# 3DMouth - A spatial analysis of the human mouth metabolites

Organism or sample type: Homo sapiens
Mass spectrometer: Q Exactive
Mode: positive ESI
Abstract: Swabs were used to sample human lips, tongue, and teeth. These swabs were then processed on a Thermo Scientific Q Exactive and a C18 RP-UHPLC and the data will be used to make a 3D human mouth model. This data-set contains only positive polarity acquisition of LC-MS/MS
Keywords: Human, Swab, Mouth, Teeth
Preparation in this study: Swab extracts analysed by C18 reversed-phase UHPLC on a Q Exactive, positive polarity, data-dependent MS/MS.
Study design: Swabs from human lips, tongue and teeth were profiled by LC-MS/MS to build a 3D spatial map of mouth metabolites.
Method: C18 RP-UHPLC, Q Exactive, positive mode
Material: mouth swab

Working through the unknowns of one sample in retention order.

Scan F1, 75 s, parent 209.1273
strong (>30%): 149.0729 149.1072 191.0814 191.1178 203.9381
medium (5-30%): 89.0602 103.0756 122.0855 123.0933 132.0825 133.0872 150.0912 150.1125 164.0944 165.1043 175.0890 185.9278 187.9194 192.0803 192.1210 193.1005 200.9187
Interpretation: Best ion formula, uncertain: C11H17N2O2+. Confidence 0.59.
Peaks:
191.1178: C11H15N2O+
175.0890: C10H11N2O+
165.1043: C9H13N2O+
150.0912: C9H12NO+
149.1072: C9H13N2+
149.0729: C8H9N2O+
132.0825: C9H10N+
123.0933: C7H11N2+
103.0756: C5H11O2+

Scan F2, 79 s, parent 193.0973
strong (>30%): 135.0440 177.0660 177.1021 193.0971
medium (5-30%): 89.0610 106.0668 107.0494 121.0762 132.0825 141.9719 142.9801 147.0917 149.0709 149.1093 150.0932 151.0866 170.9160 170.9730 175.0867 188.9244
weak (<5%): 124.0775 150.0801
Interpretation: Composition C10H13N2O2+; not identified further. Confidence 0.97.
Peaks:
193.0971: precursor
177.0660: C9H9N2O2+
175.0867: C10H11N2O+
151.0866: C8H11N2O+
150.0932: C9H12NO+
149.1093: C9H13N2+
149.0709: C8H9N2O+
147.0917: C9H11N2+
135.0440: C8H7O2+
132.0825: C9H10N+
124.0775: C7H10NO+
121.0762: C7H9N2+
107.0494: C7H7O+
106.0668: C7H8N+

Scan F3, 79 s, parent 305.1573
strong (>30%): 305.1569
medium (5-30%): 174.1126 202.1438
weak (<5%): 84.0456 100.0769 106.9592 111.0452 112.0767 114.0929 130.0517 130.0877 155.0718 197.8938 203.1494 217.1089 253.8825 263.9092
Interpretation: Best ion formula, uncertain: C12H26NaO7+. A better scan would help confirm this.

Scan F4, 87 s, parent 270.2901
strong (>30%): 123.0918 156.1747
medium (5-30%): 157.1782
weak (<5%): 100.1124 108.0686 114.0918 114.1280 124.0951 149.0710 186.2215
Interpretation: Best ion formula, uncertain: C16H36N3+. Confidence 0.61.
Peaks:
156.1747: C10H22N+

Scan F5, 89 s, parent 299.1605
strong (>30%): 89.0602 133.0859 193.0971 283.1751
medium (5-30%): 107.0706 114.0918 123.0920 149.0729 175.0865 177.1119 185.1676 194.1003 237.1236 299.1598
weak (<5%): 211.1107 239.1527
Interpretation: Candidate ion formulas, none certain: C14H23N2O5+ (score 0.14, explains 76%). By mass alone: 89.0602 C4H9O2+. Possible markers: 89.0602 (polyethylene glycol unit).

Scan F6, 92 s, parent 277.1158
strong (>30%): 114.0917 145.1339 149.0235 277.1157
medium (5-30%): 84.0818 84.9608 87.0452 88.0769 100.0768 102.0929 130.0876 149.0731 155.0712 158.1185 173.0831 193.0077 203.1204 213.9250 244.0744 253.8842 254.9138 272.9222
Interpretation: Tentatively Cc1ccc(NC(=O)OCCOCCO)cc1N or a related isomer (C12H18N2O4, [M+Na]+). Likely class: Benzene and substituted derivatives. This ion alone may not settle the call. Confidence 0.50.
Peaks:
277.1157: precursor
203.1204: C12H15N2O+
158.1185: C8H16NO2+
149.0731: C8H9N2O+
149.0235: C8H5O3+
130.0876: C6H12NO2+
114.0917: C6H12NO+
102.0929: C5H12NO+
100.0768: C5H10NO+
88.0769: C4H10NO+
87.0452: C4H7O2+
84.0818: C5H10N+

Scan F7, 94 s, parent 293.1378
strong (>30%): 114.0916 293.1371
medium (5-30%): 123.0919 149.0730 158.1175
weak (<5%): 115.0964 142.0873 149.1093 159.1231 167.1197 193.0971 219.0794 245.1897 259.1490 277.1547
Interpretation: Best ion formula, uncertain: C15H18N4NaO+. This ion alone may not settle the call. Confidence 0.73.
Peaks:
293.1371: precursor
167.1197: C9H15N2O+
149.1093: C9H13N2+
149.0730: C8H9N2O+
123.0919: C7H11N2+
114.0916: C6H12NO+

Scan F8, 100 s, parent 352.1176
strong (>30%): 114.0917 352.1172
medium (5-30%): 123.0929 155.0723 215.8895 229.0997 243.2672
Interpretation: Candidate ion formulas, none certain: C12H22N3O7S+ (score 0.12, explains 76%). By mass alone: 123.0929 C7H11N2+.
